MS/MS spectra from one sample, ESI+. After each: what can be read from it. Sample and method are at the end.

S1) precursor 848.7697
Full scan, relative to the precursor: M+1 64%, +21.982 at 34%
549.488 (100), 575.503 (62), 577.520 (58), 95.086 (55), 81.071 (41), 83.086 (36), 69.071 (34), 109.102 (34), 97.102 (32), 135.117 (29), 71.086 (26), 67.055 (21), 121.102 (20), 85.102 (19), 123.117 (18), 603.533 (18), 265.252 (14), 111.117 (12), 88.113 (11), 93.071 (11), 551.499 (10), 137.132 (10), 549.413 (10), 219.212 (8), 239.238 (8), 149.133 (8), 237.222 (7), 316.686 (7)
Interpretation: Ion formula C53H102NO6+; adduct and structure open. Class: Glycerolipids. RT = 3.6 min Energy setting: 30.
Peak assignments: 67.055: C5H7+; 69.071: C5H9+; 71.086: C5H11+; 81.071: C6H9+; 83.086: C6H11+; 85.102: C6H13+; 93.071: C7H9+; 95.086: C7H11+; 97.102: C7H13+; 109.102: C8H13+; 111.117: C8H15+; 121.102: C9H13+; 123.117: C9H15+; 135.117: C10H15+; 149.133: C11H17+; 219.212: C16H27+; 237.222: C16H29O+; 239.238: C16H31O+; 577.520: C37H69O4+

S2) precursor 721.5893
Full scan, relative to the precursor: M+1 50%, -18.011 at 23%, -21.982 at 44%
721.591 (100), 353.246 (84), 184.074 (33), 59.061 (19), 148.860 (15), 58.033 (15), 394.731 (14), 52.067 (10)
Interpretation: Fragments with one fitting formula: 59.061 C2H7N2+. RT = 3.6 min Energy setting: 30.

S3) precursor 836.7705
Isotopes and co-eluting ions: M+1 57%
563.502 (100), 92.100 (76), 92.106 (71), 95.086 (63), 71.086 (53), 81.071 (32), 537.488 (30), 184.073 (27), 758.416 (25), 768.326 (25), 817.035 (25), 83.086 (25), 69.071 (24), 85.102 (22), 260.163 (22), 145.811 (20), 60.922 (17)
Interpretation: Ion formula C52H102NO6+; adduct and structure open. RT = 3.6 min Energy setting: 30.

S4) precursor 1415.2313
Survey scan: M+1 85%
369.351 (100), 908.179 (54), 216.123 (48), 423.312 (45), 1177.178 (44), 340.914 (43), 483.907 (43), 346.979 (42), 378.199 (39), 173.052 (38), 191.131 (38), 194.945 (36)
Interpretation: Tentative composition C98H160NO4+. This ion alone may not settle the call. RT = 3.6 min Energy setting: 30.

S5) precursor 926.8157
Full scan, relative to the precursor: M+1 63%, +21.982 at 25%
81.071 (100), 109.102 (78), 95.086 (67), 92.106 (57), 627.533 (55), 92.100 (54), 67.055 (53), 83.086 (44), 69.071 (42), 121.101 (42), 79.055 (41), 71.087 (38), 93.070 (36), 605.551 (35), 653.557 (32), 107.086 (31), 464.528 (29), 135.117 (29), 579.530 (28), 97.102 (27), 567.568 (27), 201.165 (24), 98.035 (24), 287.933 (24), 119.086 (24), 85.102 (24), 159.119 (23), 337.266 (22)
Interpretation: Tentative composition C59H108NO6+. RT = 3.6 min Energy setting: 30.
Peak assignments: 67.055: C5H7+; 69.071: C5H9+; 71.087: C5H11+; 79.055: C6H7+; 81.071: C6H9+; 83.086: C6H11+; 85.102: C6H13+; 93.070: C7H9+; 95.086: C7H11+; 97.102: C7H13+; 107.086: C8H11+; 109.102: C8H13+; 119.086: C9H11+; 121.101: C9H13+; 135.117: C10H15+; 159.119: C12H15+; 201.165: C15H21+; 653.557: C43H73O4+

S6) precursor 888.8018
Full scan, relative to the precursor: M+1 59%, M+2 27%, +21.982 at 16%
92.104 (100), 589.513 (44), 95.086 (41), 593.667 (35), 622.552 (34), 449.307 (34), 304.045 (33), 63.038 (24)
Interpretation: Tentative composition C56H106NO6+. Some main peaks are unassigned, so the spectrum may be mixed. RT = 3.6 min Energy setting: 30.

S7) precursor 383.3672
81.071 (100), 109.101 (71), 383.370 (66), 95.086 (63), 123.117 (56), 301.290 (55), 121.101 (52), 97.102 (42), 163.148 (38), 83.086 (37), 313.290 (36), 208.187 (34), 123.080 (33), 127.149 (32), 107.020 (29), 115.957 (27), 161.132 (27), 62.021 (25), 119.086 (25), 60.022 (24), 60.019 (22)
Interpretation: Tentative composition C28H47+. The spectrum may be mixed. RT = 3.6 min Energy setting: 30.
Peak assignments: 81.071: C6H9+; 83.086: C6H11+; 95.086: C7H11+; 97.102: C7H13+; 109.101: C8H13+; 119.086: C9H11+; 121.101: C9H13+; 123.117: C9H15+; 127.149: C9H19+; 163.148: C12H19+; 301.290: C22H37+ (C6H10 lost); 313.290: C23H37+ (C5H10 lost); 383.370: C28H47+ precursor

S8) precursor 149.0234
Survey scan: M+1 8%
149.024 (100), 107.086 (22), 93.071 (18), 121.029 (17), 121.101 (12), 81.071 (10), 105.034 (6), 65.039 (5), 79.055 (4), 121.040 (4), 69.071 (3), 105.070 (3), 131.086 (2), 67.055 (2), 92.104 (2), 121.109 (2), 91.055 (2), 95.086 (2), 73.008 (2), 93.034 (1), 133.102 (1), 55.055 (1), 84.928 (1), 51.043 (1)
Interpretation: Ion formula C8H5O3+; adduct and structure open. RT = 3.6 min Energy setting: 30.

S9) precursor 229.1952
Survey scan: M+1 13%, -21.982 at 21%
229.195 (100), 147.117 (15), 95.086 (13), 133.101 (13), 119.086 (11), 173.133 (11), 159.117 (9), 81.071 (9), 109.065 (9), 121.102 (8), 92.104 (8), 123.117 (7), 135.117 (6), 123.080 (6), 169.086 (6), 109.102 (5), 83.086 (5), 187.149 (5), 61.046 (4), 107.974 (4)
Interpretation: Tentative composition C17H25+. RT = 3.6 min Energy setting: 30.
Peak assignments: 81.071: C6H9+; 83.086: C6H11+; 95.086: C7H11+; 109.102: C8H13+; 119.086: C9H11+; 121.102: C9H13+; 123.117: C9H15+; 133.101: C10H13+ (C7H12 lost); 135.117: C10H15+ (C7H10 lost); 147.117: C11H15+ (C6H10 lost); 173.133: C13H17+ (C4H8 lost); 187.149: C14H19+ (C3H6 lost); 229.195: C17H25+ precursor

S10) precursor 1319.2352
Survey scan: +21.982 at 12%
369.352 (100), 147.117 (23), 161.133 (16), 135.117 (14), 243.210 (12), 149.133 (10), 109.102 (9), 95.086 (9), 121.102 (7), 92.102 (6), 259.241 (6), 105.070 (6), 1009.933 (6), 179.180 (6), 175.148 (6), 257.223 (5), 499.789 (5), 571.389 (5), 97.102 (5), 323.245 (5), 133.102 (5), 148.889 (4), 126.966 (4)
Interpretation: Ion formula C90H160NO4+; adduct and structure open. This ion alone may not settle the call. RT = 3.7 min Energy setting: 30.

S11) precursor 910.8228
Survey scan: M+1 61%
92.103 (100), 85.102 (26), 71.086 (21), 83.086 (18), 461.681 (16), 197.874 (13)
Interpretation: Tentative composition C59H108NO5+. This ion alone may not settle the call. Some main peaks are unassigned, so the spectrum may be mixed. RT = 3.7 min Energy setting: 30.

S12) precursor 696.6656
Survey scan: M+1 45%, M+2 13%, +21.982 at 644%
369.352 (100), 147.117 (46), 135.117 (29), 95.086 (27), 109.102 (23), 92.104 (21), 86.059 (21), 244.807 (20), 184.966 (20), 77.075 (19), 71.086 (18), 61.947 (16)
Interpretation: Tentative composition C47H86NO2+. RT = 3.7 min Energy setting: 30.

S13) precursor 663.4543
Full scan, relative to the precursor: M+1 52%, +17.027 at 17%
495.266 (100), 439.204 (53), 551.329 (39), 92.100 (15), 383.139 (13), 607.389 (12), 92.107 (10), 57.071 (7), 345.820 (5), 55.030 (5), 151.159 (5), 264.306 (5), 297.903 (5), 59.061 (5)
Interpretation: Ion formula C42H64O4P+; adduct and structure open. A better scan would help confirm this. RT = 3.7 min Energy setting: 30.

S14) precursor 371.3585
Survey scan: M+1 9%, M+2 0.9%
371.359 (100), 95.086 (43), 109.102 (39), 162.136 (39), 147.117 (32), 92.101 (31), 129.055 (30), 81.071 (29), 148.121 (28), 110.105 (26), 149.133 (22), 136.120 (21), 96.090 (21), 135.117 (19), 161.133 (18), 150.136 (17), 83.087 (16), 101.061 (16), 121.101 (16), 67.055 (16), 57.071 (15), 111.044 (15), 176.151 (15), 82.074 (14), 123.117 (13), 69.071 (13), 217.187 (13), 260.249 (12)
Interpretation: Tentative composition C27H45+. The selected precursor is its M+2 isotope peak. RT = 3.7 min Energy setting: 30.

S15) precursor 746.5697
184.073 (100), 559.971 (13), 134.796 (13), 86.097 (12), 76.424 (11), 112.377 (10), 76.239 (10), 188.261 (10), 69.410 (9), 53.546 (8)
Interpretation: Likely formula C41H80NO8P ([M+H]+, ion C41H81NO8P+). Class: Glycerophospholipids. The spectrum may be mixed. RT = 3.8 min Energy setting: 30.
Peak assignments: 86.097: C5H12N+; 184.073: C9H12O4+•

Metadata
Organism: Homo sapiens
MS platform: Thermo Q Exactive Orbitrap
This injection: extract: methanol; strain: A375; method: positive ion mode, C18 reversed phase; material: melanoma cells; chromatography: Reversed phase; Phenomenex Kinetex C18 (30 x 2.1mm,1.7 um)
Project: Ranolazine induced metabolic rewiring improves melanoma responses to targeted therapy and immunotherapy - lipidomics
